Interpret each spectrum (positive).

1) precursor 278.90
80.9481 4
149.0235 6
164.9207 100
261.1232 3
Likely inorganic or metal-containing ion. Confidence 0.80. RT 0.7 min.

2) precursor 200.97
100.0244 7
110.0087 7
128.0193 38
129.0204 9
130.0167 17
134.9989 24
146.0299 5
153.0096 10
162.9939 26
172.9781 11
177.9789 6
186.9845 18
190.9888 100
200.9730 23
Reads as iron adduct ion (FeC3H8NO4Na+). This scan alone may not settle the call. Confidence 0.92. RT 0.6 min.

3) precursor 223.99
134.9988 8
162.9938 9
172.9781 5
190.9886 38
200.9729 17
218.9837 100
Likely metal adduct ion. Confidence 0.58. RT 0.5 min.

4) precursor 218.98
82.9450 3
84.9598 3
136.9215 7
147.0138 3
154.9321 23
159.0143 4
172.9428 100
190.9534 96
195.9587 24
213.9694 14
Likely inorganic or metal-containing ion. Confidence 0.80. RT 0.7 min.

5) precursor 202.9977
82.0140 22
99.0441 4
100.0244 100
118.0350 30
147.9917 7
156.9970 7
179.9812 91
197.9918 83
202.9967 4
Reads as magnesium adduct ion (MgC4H7N2O4S+). Confidence 0.50. RT 0.7 min.

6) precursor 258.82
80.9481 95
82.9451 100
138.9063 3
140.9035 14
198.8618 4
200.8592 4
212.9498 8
Likely inorganic or metal-containing ion. Confidence 0.80. RT 0.7 min.

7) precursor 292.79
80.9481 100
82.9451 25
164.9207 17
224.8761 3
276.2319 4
Likely inorganic or metal-containing ion. Confidence 0.80. RT 0.7 min.

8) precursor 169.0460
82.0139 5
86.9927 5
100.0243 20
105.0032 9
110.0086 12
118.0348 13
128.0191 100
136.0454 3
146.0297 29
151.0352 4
Reads as magnesium adduct ion (MgC5H9N2O3+). Confidence 0.93. RT 0.6 min.

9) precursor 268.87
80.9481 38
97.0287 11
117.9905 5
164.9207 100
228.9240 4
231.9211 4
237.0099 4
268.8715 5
Likely inorganic or metal-containing ion. Confidence 0.80. RT 0.7 min.

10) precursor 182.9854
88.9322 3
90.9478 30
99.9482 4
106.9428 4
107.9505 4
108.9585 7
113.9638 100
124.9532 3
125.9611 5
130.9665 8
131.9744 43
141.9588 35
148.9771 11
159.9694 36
Likely inorganic or metal-containing ion. Confidence 0.80. RT 0.5 min.

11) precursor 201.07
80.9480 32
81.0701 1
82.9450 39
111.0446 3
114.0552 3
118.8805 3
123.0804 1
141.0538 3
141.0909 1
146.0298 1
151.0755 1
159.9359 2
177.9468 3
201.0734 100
Small ions: 114.0552 C5H8NO2+, 111.0446 C6H7O2+. RT 0.7 min.

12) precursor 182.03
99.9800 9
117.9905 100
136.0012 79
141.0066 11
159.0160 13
Not annotated. RT 0.7 min.

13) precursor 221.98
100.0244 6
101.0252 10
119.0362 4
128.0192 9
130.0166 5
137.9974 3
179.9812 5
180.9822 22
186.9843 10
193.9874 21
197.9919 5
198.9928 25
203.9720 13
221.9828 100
Likely inorganic or metal-containing ion. This scan alone may not settle the call. Confidence 0.78. RT 0.6 min.

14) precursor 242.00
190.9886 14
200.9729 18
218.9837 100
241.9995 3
Likely inorganic or metal-containing ion. Confidence 0.80. RT 0.6 min.

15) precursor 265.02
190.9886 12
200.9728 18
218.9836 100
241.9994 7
Likely inorganic or metal-containing ion. Confidence 0.80. RT 0.6 min.

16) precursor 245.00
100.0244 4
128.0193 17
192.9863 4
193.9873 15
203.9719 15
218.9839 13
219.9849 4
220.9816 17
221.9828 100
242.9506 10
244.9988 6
Likely inorganic or metal-containing ion. Confidence 0.80. RT 0.6 min.

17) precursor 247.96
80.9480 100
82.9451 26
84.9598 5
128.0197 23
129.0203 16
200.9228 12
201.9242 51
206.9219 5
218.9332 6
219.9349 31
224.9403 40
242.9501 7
Likely inorganic or metal-containing ion. Confidence 0.80. RT 0.6 min.

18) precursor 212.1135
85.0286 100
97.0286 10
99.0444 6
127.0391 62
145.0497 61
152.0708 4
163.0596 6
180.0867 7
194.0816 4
No annotation. RT 0.9 min.

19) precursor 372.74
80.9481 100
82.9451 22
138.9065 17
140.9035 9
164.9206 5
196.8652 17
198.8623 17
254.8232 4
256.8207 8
Likely inorganic or metal-containing ion. Confidence 0.80. RT 0.6 min.

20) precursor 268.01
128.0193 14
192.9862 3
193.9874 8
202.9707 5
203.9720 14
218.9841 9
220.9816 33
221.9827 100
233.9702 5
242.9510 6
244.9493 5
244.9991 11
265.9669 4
Likely inorganic or metal-containing ion. Confidence 0.80. RT 0.6 min.

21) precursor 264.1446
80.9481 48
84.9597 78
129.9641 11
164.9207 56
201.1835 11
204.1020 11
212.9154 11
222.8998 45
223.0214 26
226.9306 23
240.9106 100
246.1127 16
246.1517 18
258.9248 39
Unassigned. RT 0.8 min.

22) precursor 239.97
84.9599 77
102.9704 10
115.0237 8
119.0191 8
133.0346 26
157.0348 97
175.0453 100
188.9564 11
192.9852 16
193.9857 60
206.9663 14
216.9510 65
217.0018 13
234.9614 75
Likely inorganic or metal-containing ion. This scan alone may not settle the call. Confidence 0.78. RT 0.5 min.

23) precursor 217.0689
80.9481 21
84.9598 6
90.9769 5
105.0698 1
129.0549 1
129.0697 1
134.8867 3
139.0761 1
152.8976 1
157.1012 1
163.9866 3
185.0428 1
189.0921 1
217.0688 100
Likely inorganic or metal-containing ion. Confidence 0.80. RT 0.8 min.

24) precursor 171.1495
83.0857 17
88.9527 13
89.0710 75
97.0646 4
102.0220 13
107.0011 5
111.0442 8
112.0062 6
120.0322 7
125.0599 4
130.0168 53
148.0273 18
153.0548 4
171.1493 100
Small ions: 97.0646 C6H9O+, 89.0710 C3H9N2O+, 83.0857 C6H11+. RT 0.8 min.

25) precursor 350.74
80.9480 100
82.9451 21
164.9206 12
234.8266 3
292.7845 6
Likely inorganic or metal-containing ion. Confidence 0.80. RT 0.6 min.

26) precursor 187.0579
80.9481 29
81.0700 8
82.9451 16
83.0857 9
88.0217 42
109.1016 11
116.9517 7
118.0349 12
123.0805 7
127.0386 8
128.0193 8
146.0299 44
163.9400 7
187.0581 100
No confident match or formula. RT 0.8 min.

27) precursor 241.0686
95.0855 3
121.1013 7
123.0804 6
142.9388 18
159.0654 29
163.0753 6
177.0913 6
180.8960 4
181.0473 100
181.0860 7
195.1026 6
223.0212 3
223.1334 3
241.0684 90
Small ions: 159.0654 C7H11O4+. RT 0.8 min.

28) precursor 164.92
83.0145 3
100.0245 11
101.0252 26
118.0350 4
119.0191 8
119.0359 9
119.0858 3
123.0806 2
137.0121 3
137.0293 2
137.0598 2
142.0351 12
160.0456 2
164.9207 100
Unknown. RT 0.7 min.

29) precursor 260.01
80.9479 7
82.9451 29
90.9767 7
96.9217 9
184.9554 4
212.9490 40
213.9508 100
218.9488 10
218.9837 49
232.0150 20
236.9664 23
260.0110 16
Likely inorganic or metal-containing ion. Confidence 0.80. RT 0.6 min.

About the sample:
Source given for the study: environmental samples
Instrument: Q Exactive
Study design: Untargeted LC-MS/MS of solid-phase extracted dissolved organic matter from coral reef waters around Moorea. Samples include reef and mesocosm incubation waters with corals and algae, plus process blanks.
Extract: solid-phase extraction (PPL)
Material: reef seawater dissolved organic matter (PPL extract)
Setting: coral reef, Moorea
Data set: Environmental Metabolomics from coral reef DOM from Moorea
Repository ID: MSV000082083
